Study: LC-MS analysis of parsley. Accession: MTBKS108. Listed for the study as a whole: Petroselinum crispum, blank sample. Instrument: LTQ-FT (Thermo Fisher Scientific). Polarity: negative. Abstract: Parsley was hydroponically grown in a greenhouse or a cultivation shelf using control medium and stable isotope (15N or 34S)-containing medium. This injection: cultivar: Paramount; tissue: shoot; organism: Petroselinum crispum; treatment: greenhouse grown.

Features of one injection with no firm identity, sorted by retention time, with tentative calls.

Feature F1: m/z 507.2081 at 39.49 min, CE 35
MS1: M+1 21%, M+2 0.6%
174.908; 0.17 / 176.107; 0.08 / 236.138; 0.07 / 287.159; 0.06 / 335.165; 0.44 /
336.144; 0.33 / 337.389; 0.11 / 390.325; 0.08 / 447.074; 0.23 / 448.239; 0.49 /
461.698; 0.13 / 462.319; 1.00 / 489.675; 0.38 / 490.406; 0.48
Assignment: Best ion formula, uncertain: C22H35O13-. A better scan would help confirm this. Some main peaks are unassigned, so the spectrum may be mixed.

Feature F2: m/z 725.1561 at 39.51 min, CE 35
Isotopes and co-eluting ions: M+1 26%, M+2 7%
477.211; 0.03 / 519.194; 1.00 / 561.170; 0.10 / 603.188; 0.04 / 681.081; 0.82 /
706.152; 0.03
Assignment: Best ion formula, uncertain: C31H33O20-. A better scan would help confirm this. Some main peaks are unassigned, so the spectrum may be mixed.

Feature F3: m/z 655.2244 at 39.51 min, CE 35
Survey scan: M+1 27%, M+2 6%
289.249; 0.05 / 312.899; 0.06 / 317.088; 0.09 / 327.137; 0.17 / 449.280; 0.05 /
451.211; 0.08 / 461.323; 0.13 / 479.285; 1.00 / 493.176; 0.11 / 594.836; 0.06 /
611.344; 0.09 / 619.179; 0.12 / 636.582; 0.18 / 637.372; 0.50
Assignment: Best ion formula, uncertain: C30H39O16-. A better scan would help confirm this. Some main peaks are unassigned, so the spectrum may be mixed.

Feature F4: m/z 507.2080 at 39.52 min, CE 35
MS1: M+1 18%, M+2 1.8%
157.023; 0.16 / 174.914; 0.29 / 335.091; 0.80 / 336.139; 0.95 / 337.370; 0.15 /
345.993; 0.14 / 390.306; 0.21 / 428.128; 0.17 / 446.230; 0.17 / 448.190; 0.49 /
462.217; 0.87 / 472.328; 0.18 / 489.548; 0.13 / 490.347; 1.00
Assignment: Best ion formula, uncertain: C22H35O13-. A better scan would help confirm this. Some main peaks are unassigned, so the spectrum may be mixed.

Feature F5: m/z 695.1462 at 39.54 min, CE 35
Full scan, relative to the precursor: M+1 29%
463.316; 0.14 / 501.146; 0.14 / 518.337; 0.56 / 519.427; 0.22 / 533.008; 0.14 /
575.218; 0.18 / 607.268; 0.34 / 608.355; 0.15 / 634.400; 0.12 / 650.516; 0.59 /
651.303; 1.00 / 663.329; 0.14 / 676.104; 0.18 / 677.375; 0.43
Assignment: Best ion formula, uncertain: C30H31O19-. Some main peaks are unassigned, so the spectrum may be mixed.

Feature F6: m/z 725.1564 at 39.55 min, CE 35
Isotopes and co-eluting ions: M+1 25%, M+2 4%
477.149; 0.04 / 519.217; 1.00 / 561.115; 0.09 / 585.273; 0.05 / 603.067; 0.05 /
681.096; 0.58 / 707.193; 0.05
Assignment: Best ion formula, uncertain: C31H33O20-. A better scan would help confirm this. Some main peaks are unassigned, so the spectrum may be mixed.

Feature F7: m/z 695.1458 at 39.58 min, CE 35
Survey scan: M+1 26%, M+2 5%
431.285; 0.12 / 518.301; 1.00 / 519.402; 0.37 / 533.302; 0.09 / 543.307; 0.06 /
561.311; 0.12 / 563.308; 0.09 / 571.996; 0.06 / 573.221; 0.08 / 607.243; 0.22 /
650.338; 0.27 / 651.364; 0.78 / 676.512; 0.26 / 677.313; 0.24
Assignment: Best ion formula, uncertain: C30H31O19-. A better scan would help confirm this. Some main peaks are unassigned, so the spectrum may be mixed.

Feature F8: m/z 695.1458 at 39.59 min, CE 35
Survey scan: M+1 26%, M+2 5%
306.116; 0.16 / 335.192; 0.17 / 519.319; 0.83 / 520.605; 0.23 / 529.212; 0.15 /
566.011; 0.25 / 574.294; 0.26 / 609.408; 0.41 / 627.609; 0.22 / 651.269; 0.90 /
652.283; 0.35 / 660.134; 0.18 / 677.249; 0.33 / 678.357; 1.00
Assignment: Best ion formula, uncertain: C30H31O19-. A better scan would help confirm this. Some main peaks are unassigned, so the spectrum may be mixed.

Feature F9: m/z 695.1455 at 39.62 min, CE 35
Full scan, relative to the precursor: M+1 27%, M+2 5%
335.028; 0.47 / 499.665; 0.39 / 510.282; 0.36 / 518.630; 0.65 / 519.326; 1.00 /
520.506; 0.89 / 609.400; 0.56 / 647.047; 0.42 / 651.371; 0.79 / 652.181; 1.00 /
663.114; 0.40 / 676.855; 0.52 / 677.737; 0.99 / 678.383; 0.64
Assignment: Best ion formula, uncertain: C30H31O19-. A better scan would help confirm this. Some main peaks are unassigned, so the spectrum may be mixed.

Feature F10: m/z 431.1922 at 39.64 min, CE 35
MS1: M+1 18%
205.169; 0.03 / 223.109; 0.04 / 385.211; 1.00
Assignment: Best ion formula, uncertain: C20H31O10-. A better scan would help confirm this. Some main peaks are unassigned, so the spectrum may be mixed.

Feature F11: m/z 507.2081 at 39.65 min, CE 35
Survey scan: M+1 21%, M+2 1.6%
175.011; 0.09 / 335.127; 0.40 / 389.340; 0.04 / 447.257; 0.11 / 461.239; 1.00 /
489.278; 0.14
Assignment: Best ion formula, uncertain: C22H35O13-. Another ion of the same compound would help confirm this. Some main peaks are unassigned, so the spectrum may be mixed.

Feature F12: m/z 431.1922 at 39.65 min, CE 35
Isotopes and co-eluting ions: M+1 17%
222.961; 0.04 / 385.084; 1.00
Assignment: Best ion formula, uncertain: C20H31O10-. A better scan would help confirm this. Some main peaks are unassigned, so the spectrum may be mixed.

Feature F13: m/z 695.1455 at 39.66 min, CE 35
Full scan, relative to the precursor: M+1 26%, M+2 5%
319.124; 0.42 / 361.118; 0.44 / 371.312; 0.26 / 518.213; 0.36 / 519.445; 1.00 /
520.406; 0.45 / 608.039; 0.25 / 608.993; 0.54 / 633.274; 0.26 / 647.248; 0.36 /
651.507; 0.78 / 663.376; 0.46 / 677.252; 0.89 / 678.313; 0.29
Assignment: Best ion formula, uncertain: C30H31O19-. A better scan would help confirm this. Some main peaks are unassigned, so the spectrum may be mixed.

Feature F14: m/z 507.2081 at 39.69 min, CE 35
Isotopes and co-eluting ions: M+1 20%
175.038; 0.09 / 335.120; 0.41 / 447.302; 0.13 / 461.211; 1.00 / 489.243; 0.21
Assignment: Best ion formula, uncertain: C22H35O13-. Some main peaks are unassigned, so the spectrum may be mixed.

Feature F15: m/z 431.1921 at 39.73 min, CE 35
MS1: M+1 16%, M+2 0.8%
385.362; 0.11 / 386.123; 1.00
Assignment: Best ion formula, uncertain: C20H31O10-. A better scan would help confirm this.

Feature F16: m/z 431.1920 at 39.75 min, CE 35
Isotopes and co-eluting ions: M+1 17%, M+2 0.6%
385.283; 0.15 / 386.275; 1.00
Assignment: Best ion formula, uncertain: C20H31O10-. A better scan would help confirm this. Some main peaks are unassigned, so the spectrum may be mixed.

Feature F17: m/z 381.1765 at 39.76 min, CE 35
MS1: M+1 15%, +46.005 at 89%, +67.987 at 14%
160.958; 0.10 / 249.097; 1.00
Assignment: Best ion formula, uncertain: C16H29O10-. Estimated probability 0.62.
Annotated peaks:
- 249.097: C10H17O7- (loss of C6H12O3)

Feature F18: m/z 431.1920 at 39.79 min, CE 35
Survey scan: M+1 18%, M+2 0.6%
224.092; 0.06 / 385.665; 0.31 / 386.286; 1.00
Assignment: Best ion formula, uncertain: C20H31O10-. A better scan would help confirm this. Some main peaks are unassigned, so the spectrum may be mixed.

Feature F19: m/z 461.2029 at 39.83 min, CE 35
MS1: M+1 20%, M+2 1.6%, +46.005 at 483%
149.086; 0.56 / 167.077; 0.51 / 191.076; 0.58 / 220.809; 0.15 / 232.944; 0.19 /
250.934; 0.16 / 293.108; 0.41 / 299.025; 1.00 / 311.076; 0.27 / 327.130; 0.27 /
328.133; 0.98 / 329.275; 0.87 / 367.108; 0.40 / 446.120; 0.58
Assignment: Best ion formula, uncertain: C21H33O11-. A better scan would help confirm this. Some main peaks are unassigned, so the spectrum may be mixed.

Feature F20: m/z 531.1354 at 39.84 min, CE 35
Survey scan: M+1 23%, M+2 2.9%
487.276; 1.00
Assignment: Best ion formula, uncertain: C22H27O15-. A better scan would help confirm this. Some main peaks are unassigned, so the spectrum may be mixed.

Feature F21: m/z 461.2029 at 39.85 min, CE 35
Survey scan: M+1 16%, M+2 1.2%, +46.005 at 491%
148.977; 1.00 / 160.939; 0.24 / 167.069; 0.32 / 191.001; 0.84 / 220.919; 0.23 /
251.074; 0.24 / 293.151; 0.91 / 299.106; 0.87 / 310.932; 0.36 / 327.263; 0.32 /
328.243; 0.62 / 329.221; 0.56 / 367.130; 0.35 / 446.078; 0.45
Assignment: Best ion formula, uncertain: C21H33O11-. A better scan would help confirm this. Some main peaks are unassigned, so the spectrum may be mixed.

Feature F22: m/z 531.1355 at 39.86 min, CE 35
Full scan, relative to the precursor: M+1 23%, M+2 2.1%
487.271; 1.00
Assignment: Best ion formula, uncertain: C22H27O15-. A better scan would help confirm this. Some main peaks are unassigned, so the spectrum may be mixed.

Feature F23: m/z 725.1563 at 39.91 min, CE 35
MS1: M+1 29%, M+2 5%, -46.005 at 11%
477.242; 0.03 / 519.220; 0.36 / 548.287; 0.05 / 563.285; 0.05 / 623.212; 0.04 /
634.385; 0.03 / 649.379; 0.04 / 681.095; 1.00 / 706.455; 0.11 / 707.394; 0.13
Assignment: Best ion formula, uncertain: C31H33O20-. A better scan would help confirm this. Estimated probability 0.79.
Annotated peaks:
- 681.095: C28H25O20- (loss of C3H8)

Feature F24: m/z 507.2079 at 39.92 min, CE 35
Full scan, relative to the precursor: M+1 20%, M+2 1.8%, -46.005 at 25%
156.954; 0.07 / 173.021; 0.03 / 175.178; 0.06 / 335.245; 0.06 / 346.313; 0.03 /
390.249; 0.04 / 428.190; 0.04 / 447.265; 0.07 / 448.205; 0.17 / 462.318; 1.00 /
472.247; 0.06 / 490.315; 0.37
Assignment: Best ion formula, uncertain: C22H35O13-. Another ion of the same compound would help confirm this. Some main peaks are unassigned, so the spectrum may be mixed.

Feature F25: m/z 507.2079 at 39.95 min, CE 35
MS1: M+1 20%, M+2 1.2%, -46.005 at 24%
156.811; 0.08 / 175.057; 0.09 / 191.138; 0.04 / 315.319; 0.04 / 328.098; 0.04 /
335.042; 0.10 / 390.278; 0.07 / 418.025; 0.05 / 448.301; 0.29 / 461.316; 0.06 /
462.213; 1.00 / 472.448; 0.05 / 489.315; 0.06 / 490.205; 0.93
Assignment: Best ion formula, uncertain: C22H35O13-.

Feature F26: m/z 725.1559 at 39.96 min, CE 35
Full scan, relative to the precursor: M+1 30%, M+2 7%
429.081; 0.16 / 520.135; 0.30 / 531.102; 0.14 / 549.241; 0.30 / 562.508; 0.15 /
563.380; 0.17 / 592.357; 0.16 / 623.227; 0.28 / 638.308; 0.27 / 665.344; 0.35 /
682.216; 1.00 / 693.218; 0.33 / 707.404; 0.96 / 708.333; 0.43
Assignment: Best ion formula, uncertain: C31H33O20-. A better scan would help confirm this. Some main peaks are unassigned, so the spectrum may be mixed.

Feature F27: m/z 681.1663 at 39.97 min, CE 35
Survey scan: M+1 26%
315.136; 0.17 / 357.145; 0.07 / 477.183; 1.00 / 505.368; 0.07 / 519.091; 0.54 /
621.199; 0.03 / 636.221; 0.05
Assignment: Best ion formula, uncertain: C30H33O18-. A better scan would help confirm this. Some main peaks are unassigned, so the spectrum may be mixed.

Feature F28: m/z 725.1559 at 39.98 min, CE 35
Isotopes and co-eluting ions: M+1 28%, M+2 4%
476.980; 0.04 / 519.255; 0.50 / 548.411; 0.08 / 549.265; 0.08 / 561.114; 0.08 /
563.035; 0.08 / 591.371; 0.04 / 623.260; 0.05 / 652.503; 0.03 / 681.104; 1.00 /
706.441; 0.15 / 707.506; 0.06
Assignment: Best ion formula, uncertain: C31H33O20-. A better scan would help confirm this. Some main peaks are unassigned, so the spectrum may be mixed.

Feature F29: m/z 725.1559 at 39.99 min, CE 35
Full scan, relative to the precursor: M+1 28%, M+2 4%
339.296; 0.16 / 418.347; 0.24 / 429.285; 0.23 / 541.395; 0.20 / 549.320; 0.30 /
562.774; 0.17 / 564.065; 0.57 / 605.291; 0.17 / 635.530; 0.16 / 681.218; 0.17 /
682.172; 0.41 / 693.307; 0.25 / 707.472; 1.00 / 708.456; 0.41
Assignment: Best ion formula, uncertain: C31H33O20-. A better scan would help confirm this. Some main peaks are unassigned, so the spectrum may be mixed.
